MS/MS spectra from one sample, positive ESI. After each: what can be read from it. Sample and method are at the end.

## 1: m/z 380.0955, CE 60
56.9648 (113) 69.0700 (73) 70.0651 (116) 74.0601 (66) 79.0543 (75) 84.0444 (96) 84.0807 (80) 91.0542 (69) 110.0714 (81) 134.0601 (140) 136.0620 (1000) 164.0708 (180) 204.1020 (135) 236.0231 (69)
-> Small ions: 136.0620 C5H6N5+, 110.0714 C5H8N3+, 91.0542 C7H7+, 84.0807 C5H10N+, 84.0444 C4H6NO+, 79.0543 C6H7+, 74.0601 C3H8NO+, 70.0651 C4H8N+, 69.0700 C5H9+. Possible markers: 136.0620 (protonated adenine). No confident formula. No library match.

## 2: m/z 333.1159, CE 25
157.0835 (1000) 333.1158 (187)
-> Composition C12H22NaO9+; not identified further. This scan alone may not settle the call.
Annotated peaks: m/z 157.0835 C6H14NaO3+ loss of C6H8O6; m/z 333.1158 precursor

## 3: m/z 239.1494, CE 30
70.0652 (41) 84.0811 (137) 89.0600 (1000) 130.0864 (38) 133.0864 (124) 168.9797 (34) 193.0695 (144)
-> Small ions: 133.0864 C6H13O3+, 89.0600 C4H9O2+, 84.0811 C5H10N+. Possible markers: 89.0600 (polyethylene glycol unit). No confident formula. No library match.

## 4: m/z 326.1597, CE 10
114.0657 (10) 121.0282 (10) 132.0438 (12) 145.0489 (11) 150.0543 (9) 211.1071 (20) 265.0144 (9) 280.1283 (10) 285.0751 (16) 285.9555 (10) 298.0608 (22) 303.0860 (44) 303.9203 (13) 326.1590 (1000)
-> Ion formula probably C16H24NO6+. This scan alone may not settle the call.

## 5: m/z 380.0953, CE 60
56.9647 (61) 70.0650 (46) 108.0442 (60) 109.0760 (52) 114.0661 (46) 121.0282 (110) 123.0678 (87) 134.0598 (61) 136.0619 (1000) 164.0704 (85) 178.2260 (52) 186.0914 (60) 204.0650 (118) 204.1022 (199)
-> Small ions: 136.0619 C5H6N5+, 134.0598 C8H8NO+, 121.0282 C7H5O2+, 109.0760 C6H9N2+, 108.0442 C6H6NO+. Possible markers: 136.0619 (protonated adenine). No confident formula. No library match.

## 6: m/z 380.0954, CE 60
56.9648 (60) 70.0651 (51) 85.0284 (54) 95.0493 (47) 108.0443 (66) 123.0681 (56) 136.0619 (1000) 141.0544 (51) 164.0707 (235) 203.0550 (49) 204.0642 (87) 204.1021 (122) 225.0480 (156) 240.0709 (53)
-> Small ions: 141.0544 C7H9O3+, 136.0619 C5H6N5+, 108.0443 C6H6NO+, 85.0284 C4H5O2+, 70.0651 C4H8N+. Possible markers: 136.0619 (protonated adenine). No confident formula. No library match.

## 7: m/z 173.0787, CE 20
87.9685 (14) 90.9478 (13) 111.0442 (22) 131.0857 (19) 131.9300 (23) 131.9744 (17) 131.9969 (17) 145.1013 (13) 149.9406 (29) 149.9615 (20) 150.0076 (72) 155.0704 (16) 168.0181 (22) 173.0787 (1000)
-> No confident formula. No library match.

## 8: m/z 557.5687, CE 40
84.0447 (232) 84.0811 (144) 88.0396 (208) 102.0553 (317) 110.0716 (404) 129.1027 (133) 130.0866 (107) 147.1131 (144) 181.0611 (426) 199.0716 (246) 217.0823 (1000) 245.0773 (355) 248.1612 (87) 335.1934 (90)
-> Small ions: 147.1131 C6H15N2O2+, 130.0866 C6H12NO2+, 129.1027 C6H13N2O+, 110.0716 C5H8N3+, 102.0553 C4H8NO2+, 88.0396 C3H6NO2+, 84.0811 C5H10N+, 84.0447 C4H6NO+. Possible markers: 110.0716 (histidine immonium), 84.0447 (glutamate or glutamine fragment). No confident formula. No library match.

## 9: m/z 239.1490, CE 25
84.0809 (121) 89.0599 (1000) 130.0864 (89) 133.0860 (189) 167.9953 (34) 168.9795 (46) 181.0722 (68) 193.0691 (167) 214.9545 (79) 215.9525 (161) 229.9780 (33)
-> Small ions: 133.0860 C6H13O3+, 130.0864 C6H12NO2+, 89.0599 C4H9O2+, 84.0809 C5H10N+. Possible markers: 133.0860 (polyethylene glycol unit), 89.0599 (polyethylene glycol unit). No confident formula. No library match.

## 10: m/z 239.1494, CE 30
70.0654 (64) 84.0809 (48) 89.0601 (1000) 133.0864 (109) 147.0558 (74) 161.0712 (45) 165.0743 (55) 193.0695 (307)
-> Tentatively pentaethylene glycol, OCCOCCOCCOCCOCCO or a related isomer (C10H22O6, [M+H]+). This scan alone may not settle the call.
Annotated peaks: m/z 89.0601 C4H9O2+ loss of C6H14O4; m/z 133.0864 C6H13O3+ loss of C4H10O3
Possible structures for C10H22O6 [M+H]+ (probability): pentaethylene glycol, OCCOCCOCCOCCOCCO: 35%; not listed: 65%

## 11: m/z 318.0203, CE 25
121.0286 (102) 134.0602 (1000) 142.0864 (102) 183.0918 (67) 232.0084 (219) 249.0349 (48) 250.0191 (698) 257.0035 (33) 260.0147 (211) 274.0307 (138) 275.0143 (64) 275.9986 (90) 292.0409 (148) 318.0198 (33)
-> Mass differences fit CO2 to 274.0307. Formula candidates: C9H8N3O10+ (score 0.10, explains 60%). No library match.

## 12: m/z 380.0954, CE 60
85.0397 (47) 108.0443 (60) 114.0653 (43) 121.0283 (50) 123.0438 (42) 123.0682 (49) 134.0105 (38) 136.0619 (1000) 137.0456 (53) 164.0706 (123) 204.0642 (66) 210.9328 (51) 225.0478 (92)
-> Small ions: 137.0456 C5H5N4O+, 136.0619 C5H6N5+, 108.0443 C6H6NO+. Possible markers: 136.0619 (protonated adenine). No confident formula. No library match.

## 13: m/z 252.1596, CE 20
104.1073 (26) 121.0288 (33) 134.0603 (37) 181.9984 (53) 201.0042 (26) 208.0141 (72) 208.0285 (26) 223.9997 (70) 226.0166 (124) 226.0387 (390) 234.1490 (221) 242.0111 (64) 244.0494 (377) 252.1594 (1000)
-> Composition C14H22NO3+; not identified further. This scan alone may not settle the call.

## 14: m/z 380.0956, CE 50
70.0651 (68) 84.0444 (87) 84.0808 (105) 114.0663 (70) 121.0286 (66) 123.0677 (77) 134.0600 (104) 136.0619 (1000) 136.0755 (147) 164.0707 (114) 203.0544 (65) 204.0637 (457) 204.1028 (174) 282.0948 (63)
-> Mass differences fit C6H8O6 to 204.0637. Small ions: 136.0755 C8H10NO+, 136.0619 C5H6N5+, 134.0600 C8H8NO+, 114.0663 C4H8N3O+, 84.0808 C5H10N+, 84.0444 C4H6NO+, 70.0651 C4H8N+. Possible markers: 136.0619 (protonated adenine). No confident formula. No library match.

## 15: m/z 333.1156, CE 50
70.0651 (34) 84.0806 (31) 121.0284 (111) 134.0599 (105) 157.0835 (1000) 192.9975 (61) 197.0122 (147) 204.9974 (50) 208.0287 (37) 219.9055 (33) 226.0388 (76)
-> Composition C12H22NaO9+; not identified further. This scan alone may not settle the call.
Annotated peaks: m/z 121.0284 C7H5O2+; m/z 157.0835 C6H14NaO3+ loss of C6H8O6; m/z 192.9975 C5H5O8+ loss of C7H17NaO

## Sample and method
Species named by the depositors: Homo sapiens
Title: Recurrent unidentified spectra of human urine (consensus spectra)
